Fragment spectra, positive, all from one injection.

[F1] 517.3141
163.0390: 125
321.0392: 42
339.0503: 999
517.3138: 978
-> Composition C28H46NaO7+; not identified further. Another ion of the same compound would help confirm this. Eluted at 145 s.

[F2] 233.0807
72.0811: 17
145.0287: 13 = C9H5O2+
158.0964: 30
160.1123: 14
175.0157: 13
180.0077: 10
189.0126: 16
191.0704: 179 = C11H11O3+
192.0740: 12
198.0177: 25
210.9504: 14
215.0704: 131 = C13H11O3+
216.0753: 12
233.0810: 999 = precursor
-> Tentative composition C13H13O4+. Another ion of the same compound would help confirm this. Eluted at 145 s.

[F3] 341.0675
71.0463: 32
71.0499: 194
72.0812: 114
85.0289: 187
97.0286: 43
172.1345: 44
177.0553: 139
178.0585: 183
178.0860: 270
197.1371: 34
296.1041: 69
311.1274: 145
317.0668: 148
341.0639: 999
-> Fragments with one fitting formula: 97.0286 C5H5O2+, 85.0289 C4H5O2+, 72.0812 C4H10N+, 71.0499 C4H7O+. Eluted at 147 s.

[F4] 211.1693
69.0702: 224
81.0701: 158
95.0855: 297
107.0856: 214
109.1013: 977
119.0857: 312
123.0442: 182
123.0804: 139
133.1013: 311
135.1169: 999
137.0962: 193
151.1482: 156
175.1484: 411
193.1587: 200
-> Neutral losses: H2O to 193.1587, 2 H2O to 175.1484, C2H4O2 to 151.1482. Fragments with one fitting formula: 151.1482 C11H19+, 137.0962 C9H13O+, 135.1169 C10H15+, 123.0804 C8H11O+, 109.1013 C8H13+, 107.0856 C8H11+, 95.0855 C7H11+, 81.0701 C6H9+, 69.0702 C5H9+. Eluted at 147 s.

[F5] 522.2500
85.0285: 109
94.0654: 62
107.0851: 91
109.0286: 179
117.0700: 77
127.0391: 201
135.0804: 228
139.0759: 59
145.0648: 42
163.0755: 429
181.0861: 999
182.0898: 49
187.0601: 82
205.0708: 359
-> Candidate ion formulas, none certain: C30H36NO7+ (score 0.50, explains 97%). Top candidate: [M+H]+ of C30H35NO7. If C30H36NO7+: fragment formulas: 205.0708 C8H13O6+, 187.0601 C8H11O5+, 181.0861 C10H13O3+, 163.0755 C10H11O2+, 145.0648 C10H9O+, 139.0759 C8H11O2+, 135.0804 C9H11O+, 127.0391 C6H7O3+, 117.0700 C9H9+, 109.0286 C6H5O2+, 107.0851 C8H11+, 94.0654 C6H8N+, 85.0285 C4H5O2+. Eluted at 152 s.

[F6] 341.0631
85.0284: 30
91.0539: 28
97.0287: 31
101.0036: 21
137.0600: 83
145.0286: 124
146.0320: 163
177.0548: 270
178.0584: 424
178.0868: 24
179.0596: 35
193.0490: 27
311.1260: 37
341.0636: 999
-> Tentative composition C16H14NaO7+. Eluted at 157 s.

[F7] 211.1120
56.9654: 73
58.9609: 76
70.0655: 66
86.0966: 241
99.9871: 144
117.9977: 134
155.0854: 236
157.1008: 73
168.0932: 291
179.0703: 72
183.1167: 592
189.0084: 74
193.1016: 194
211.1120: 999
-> Neutral losses: H2O to 193.1016, CO to 183.1167. Fragments with one fitting formula: 157.1008 C12H13+, 155.0854 C12H11+, 86.0966 C5H12N+. Often a marker: 86.0966 (leucine or isoleucine immonium); isomers are possible. Eluted at 163 s.

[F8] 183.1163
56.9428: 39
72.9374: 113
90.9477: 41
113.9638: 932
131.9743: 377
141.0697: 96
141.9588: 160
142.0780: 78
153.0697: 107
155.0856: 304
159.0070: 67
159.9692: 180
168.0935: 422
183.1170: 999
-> Composition C14H15+; not identified further. Possibly formed in the source. Eluted at 164 s.

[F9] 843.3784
119.0857: 37
143.0857: 92 = C11H11+
155.0313: 33
157.1013: 34
173.1325: 31
183.1172: 190 = C14H15+
201.1276: 71 = C14H17O+
211.1122: 52 = C15H15O+
229.1223: 32
279.1584: 36
301.1405: 669 = C16H22NaO4+
302.1434: 60
433.1836: 999 = C21H30NaO8+
434.1873: 108
-> Tentative composition C42H60NaO16+. Another ion of the same compound would help confirm this. Eluted at 166 s.

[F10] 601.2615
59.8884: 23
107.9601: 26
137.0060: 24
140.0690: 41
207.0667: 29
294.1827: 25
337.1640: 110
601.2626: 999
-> Composition C30H42NaO11+; not identified further. Another ion of the same compound would help confirm this. Eluted at 168 s.

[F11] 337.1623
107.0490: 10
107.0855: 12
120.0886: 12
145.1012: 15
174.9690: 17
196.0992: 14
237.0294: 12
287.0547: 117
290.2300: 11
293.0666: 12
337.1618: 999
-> Fragments with one fitting formula: 145.1012 C11H13+, 107.0855 C8H11+. Eluted at 168 s.

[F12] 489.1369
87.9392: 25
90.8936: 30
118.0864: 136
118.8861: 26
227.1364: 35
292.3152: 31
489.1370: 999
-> Composition C22H26NaO11+; not identified further. Another ion of the same compound would help confirm this. Eluted at 172 s.

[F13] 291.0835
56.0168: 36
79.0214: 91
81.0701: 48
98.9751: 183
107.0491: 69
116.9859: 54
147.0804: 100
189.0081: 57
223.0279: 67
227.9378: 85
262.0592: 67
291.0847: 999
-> Tentative composition C13H16NaO6+. Another ion of the same compound would help confirm this. Eluted at 173 s.

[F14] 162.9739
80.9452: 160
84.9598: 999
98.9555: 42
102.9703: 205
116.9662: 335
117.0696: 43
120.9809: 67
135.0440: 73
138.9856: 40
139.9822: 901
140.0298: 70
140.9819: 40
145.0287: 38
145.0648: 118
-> Reads as inorganic or metal-containing ion. Eluted at 177 s.

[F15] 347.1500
81.0337: 413 = C5H5O+
95.0493: 207 = C6H7O+
133.0652: 593 = C9H9O+
135.0440: 999 = C8H7O2+
161.0600: 697 = C10H9O2+
161.0964: 341 = C11H13O+
173.0963: 541 = C12H13O+
189.0915: 467 = C12H13O2+
197.0971: 207 = C14H13O+
201.0910: 362 = C13H13O2+
241.1221: 196 = C16H17O2+
283.1333: 380 = C18H19O3+
304.1794: 337
329.1371: 199 = C19H21O5+
-> Tentative composition C19H23O6+. Eluted at 177 s.

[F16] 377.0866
51.0023: 51
86.0965: 80
95.0493: 50 = C6H7O+
163.0402: 69
164.0271: 49
302.0438: 136 = C15H10O7+•
317.0660: 999 = C16H13O7+
318.0715: 108
337.1619: 486
349.0602: 218
-> Tentative composition C18H17O9+. Eluted at 181 s.
Structure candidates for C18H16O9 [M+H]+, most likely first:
  limnophilaspiroketone, COC(=O)C1(O)C(OC)=C(OC)C(=O)C12OC(c1ccc(O)cc1)=CC2=O 16%
  not listed 84%

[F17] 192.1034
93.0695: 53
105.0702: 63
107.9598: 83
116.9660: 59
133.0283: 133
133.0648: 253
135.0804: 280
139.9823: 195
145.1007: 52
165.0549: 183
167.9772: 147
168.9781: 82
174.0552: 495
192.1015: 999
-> Fragments with one fitting formula: 145.1007 C11H13+, 105.0702 C8H9+, 93.0695 C7H9+. Eluted at 183 s.

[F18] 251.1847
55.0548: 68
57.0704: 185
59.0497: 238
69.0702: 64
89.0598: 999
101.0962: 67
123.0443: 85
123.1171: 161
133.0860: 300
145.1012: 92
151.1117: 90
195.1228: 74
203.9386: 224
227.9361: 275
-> Fragments with one fitting formula: 133.0860 C6H13O3+, 123.1171 C9H15+, 101.0962 C6H13O+, 89.0598 C4H9O2+, 69.0702 C5H9+, 59.0497 C3H7O+, 57.0704 C4H9+, 55.0548 C4H7+. Often a marker: 133.0860 (polyethylene glycol unit), 89.0598 (polyethylene glycol unit); isomers are possible. Candidate ion formulas, none certain: C12H27O5+ (score 0.29, explains 65%). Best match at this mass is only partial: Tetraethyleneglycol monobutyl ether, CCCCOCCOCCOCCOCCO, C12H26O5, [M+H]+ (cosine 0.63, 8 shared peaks). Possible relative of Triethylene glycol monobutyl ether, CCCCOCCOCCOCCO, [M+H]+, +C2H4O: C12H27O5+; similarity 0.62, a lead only. Eluted at 186 s.

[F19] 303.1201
116.0915: 11
149.0595: 23 = C9H9O2+
151.0401: 11
176.1181: 57
177.0552: 26 = C10H9O3+
201.0521: 25 = C10H10NaO3+
208.8834: 19
219.0625: 28 = C10H12NaO4+
221.1795: 12
226.8943: 60
251.9235: 16
277.6992: 12
285.1100: 54 = C15H18NaO4+
303.1198: 999 = precursor
-> C15H20NaO5+; most likely C15H20O5 as [M+Na]+. No structure assigned. Eluted at 191 s.

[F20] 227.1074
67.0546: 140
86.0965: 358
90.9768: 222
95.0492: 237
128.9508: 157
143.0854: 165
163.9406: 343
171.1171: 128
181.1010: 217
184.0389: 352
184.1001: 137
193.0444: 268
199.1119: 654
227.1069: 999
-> Neutral losses: CO to 199.1119, CH2O2 to 181.1010. Fragments with one fitting formula: 171.1171 C13H15+, 143.0854 C11H11+, 95.0492 C6H7O+, 86.0965 C5H12N+, 67.0546 C5H7+. Often a marker: 86.0965 (leucine or isoleucine immonium); isomers are possible. Eluted at 194 s.

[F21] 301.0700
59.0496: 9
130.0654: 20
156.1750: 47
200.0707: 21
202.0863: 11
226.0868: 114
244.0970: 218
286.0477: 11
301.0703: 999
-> Tentative composition C16H13O6+. A better scan would help confirm this. Eluted at 199 s.

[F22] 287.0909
147.0441: 104 = C9H7O2+
167.0341: 999 = C8H7O4+
168.0377: 52
287.0914: 502 = precursor
-> C16H15O5+; most likely C16H14O5 as [M+H]+. No structure assigned. Eluted at 202 s.
Structure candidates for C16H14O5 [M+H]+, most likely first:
  Sakuranetin, COc1cc(O)c2c(c1)OC(c1ccc(O)cc1)CC2=O 32%
  Poriol, Cc1c(O)cc2c(c1O)C(=O)CC(c1ccc(O)cc1)O2 10%
  Helichrysetin, COc1cc(O)cc(O)c1C(=O)C=Cc1ccc(O)cc1 5%
  not listed 53%

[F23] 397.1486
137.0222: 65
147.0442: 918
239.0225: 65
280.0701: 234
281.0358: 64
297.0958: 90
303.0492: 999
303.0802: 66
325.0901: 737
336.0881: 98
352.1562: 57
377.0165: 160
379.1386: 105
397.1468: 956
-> Neutral losses: H2O to 379.1386. Candidate ion formulas, none certain: C13H26N4O8P+ (score 0.13, explains 70%). Eluted at 204 s.

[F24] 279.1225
87.0440: 9 = C4H7O2+
149.0233: 26 = C8H5O3+
161.0601: 8 = C10H9O2+
176.0711: 11
189.0550: 62 = C11H9O3+
190.0616: 12
191.0709: 9 = C11H11O3+
213.9220: 8
214.9230: 8
219.0577: 34
235.0601: 19 = C12H11O5+
261.1133: 10 = C15H17O4+
262.1073: 22
279.1223: 999 = precursor
-> Tentative composition C15H19O5+. Eluted at 206 s.

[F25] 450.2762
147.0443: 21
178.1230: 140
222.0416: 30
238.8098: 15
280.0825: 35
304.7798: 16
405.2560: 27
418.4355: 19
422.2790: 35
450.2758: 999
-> Neutral losses: CH3NO to 405.2560. Candidate ion formulas, none certain: C27H36N3O3+ (score 0.18, explains 65%). Eluted at 209 s.

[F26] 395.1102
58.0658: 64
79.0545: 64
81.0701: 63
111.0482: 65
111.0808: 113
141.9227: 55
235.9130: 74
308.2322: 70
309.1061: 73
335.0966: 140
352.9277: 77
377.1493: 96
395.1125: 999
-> Tentative composition C17H24KO8+. Another ion of the same compound would help confirm this. Eluted at 212 s.

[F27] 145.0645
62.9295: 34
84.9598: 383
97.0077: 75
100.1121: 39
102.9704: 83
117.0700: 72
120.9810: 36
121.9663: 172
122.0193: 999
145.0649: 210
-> Tentative composition C10H9O+. Possibly formed in the source. Much of the strong signal is not assigned to this ion. Eluted at 214 s.

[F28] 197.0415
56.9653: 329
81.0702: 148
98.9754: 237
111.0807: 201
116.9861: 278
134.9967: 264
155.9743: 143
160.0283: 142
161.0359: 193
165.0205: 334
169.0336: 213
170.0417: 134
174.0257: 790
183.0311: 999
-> Unassigned. Eluted at 214 s.

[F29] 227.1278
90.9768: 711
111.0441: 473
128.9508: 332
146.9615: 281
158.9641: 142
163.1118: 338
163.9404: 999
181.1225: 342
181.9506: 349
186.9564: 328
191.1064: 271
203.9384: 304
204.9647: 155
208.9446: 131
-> Tentative composition C12H19O4+. Much of the strong signal is not assigned to this ion. Eluted at 215 s.

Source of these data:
Instrument: Q-Exactive plus
Preparation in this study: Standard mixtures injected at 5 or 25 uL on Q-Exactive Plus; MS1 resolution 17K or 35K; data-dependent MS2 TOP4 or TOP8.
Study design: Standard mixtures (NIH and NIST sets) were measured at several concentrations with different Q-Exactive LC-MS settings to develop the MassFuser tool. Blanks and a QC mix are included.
Dose: concentration level 1
Method: MS1 resolution 17K, TOP4
Material: NIH standard mixture
Run type: standard
Project: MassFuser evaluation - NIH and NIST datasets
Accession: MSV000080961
